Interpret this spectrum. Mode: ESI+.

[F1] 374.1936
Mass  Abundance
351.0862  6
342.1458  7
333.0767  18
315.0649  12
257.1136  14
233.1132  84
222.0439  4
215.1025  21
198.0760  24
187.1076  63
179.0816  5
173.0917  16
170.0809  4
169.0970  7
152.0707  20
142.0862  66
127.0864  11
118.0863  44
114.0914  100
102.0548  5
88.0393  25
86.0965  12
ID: Likely formula C16H27N3O7 ([M+H]+, ion C16H28N3O7+). Eluted at 2.5 min.
Annotated peaks: m/z 257.1136 C11H17N2O5+ (loss of C5H11NO2); m/z 233.1132 C9H17N2O5+ (loss of C7H11NO2); m/z 215.1025 C9H15N2O4+ (loss of C7H13NO3); m/z 198.0760 C9H12NO4+ (loss of C7H16N2O3); m/z 187.1076 C8H15N2O3+ (loss of C8H13NO4); m/z 179.0816 C9H11N2O2+ (loss of C7H17NO5); m/z 173.0917 C7H13N2O3+; m/z 170.0809 C8H12NO3+; m/z 169.0970 C8H13N2O2+; m/z 152.0707 C8H10NO2+; m/z 142.0862 C7H12NO2+; m/z 127.0864 C6H11N2O+; m/z 118.0863 C5H12NO2+; m/z 114.0914 C6H12NO+; m/z 102.0548 C4H8NO2+; m/z 88.0393 C3H6NO2+; m/z 86.0965 C5H12N+

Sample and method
Organism: Tunicata
Acquired on: Q Exactive
Preparation in this study: Frozen tunicate tissue extracted with dichloromethane-methanol (2:1); reverse phase C18 LC, ESI positive, Q Exactive.
Extract: dichloromethane-methanol (2:1)
Material: tunicate tissue
Strain: Didemnum sp - Orange
Method: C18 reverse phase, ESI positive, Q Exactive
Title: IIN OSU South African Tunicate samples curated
